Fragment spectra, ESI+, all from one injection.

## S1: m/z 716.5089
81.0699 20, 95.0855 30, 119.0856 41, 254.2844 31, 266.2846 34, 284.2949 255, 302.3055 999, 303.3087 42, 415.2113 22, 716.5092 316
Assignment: Formula candidates: C42H70NO8+ 0.83. If right, neutral C42H69NO8, [M+H]+. If C42H70NO8+: fragments: 302.3055 C18H40NO2+, 284.2949 C18H38NO+, 119.0856 C9H11+. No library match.

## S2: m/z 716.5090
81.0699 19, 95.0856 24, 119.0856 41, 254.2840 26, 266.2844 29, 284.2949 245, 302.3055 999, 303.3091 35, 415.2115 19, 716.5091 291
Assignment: Formula candidates: C42H70NO8+ 0.84. If right, neutral C42H69NO8, [M+H]+. If C42H70NO8+: fragment formulas: 302.3055 C18H40NO2+, 284.2949 C18H38NO+, 119.0856 C9H11+. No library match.

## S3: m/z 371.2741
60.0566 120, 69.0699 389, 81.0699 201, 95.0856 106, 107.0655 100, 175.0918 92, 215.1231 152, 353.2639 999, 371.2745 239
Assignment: Neutral losses: H2O to 353.2639. Low-mass fragments fit 95.0856 C7H11+, 81.0699 C6H9+, 69.0699 C5H9+. No confident formula. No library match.

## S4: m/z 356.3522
55.0543 137 = C4H7+, 69.0699 94 = C5H9+, 70.0651 140 = C4H8N+, 88.0757 191 = C4H10NO+, 106.0863 80 = C4H12NO2+, 356.3524 999 = precursor
Assignment: Tentatively n-oleyldiethanolamine, CCCCCCCCC=CCCCCCCCCN(CCO)CCO or a related isomer (C22H45NO2, [M+H]+). Estimated probability 0.70.
Ranked candidates for C22H45NO2 [M+H]+: n-oleyldiethanolamine, CCCCCCCCC=CCCCCCCCCN(CCO)CCO, p=0.70; none of these, p=0.30

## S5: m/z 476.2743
57.0699 442 = C4H9+, 120.9661 487, 164.0084 567 = C2H8NNaO4P+, 433.2325 999 = C19H39NaO7P+, 476.2737 712 = precursor
Assignment: Likely the lipid PE O-16:0 (C21H44NO7P, [M+Na]+). Estimated probability 0.74.

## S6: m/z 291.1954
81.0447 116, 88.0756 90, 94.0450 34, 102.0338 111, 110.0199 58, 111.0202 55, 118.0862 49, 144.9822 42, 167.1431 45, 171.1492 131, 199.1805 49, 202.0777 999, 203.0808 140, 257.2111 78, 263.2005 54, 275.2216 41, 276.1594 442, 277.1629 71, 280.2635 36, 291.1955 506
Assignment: Composition C18H27O3+; not identified further. This scan alone may not settle the call. Much of the strong signal is not assigned to this ion.

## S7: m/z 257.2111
57.0699 182 = C4H9+, 71.0856 91 = C5H11+, 95.0856 76 = C7H11+, 257.2115 999 = precursor
Assignment: C15H29O3+; most likely C15H28O3 as [M+H]+. No structure assigned. Estimated probability 0.81.

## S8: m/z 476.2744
57.0699 104 = C4H9+, 313.2736 87 = C19H37O3+, 415.2217 192 = C19H37NaO6P+, 433.2325 999 = C19H39NaO7P+, 476.2744 627 = precursor
Assignment: A weak lead: LPE 16:0, C21H44NO7P, [M+Na]+. Estimated probability 0.59.

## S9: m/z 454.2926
62.0600 235 = C2H8NO+, 313.2738 999 = C19H37O3+, 436.2815 343 = C21H43NO6P+, 454.2915 873 = precursor
Assignment: A weak lead: LPE 16:0, C21H44NO7P, [M+H]+. Estimated probability 0.62.

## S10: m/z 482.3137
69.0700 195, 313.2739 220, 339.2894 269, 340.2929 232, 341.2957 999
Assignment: Neutral losses: C2H8NO4P to 341.2957. Low-mass fragments fit 69.0700 C5H9+. No confident formula. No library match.

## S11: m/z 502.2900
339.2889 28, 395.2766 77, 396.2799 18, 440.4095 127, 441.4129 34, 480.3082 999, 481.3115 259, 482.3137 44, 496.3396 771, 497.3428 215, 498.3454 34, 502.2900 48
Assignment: Composition C23H46NNaO7P+; not identified further. This scan alone may not settle the call. Much of the strong signal is not assigned to this ion.

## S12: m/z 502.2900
69.0699 275 = C5H9+, 120.9662 475, 164.0084 525 = C2H8NNaO4P+, 339.2892 203 = C21H39O3+, 459.2481 999 = C21H41NaO7P+, 502.2901 786 = precursor
Assignment: C23H46NNaO7P+; most likely C23H46NO7P as [M+Na]+. No structure assigned. Likely class: Glycerophospholipids. Estimated probability 0.86.

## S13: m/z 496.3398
339.2890 27, 395.2766 102, 396.2800 22, 440.4096 153, 441.4130 43, 480.3083 999 = C23H47NO7P+, 481.3116 258, 482.3134 47, 496.3398 960 = precursor
Assignment: Composition C24H51NO7P+; not identified further. Likely class: Glycerophospholipids. This scan alone may not settle the call. Estimated probability 0.98.

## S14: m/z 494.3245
81.0447 14, 171.1492 12, 202.0777 601, 203.0808 84, 255.2318 28, 331.2267 14, 353.2685 27, 393.2610 11, 480.3083 999 = C23H47NO7P+, 481.3115 255, 482.3197 39
Assignment: C24H49NO7P+; most likely C24H48NO7P as [M+H]+. No structure assigned. Likely class: Glycerophospholipids. This scan alone may not settle the call. Estimated probability 0.90.
Ranked candidates for C24H48NO7P [M+H]+: CCCCCCCCC=CCCCCCCCC(=O)OCC(O)COP(=O)(O)OCCNC (in silico), p=0.16; none of these, p=0.84

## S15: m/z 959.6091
308.2946 28, 339.2893 300 = C21H39O3+, 340.2926 15, 419.2561 21, 462.2976 143 = C23H45NO6P+, 480.3085 999 = C23H47NO7P+, 481.3114 50, 959.6089 190 = precursor
Assignment: Ion formula probably C46H93N2O14P2+. Likely class: Glycerophospholipids. Estimated probability 0.77.

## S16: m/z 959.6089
480.3083 999 = C23H47NO7P+, 481.3115 262, 482.3159 36, 502.2901 32, 959.6089 62 = precursor
Assignment: Ion formula probably C46H93N2O14P2+. This scan alone may not settle the call. Estimated probability 0.75.
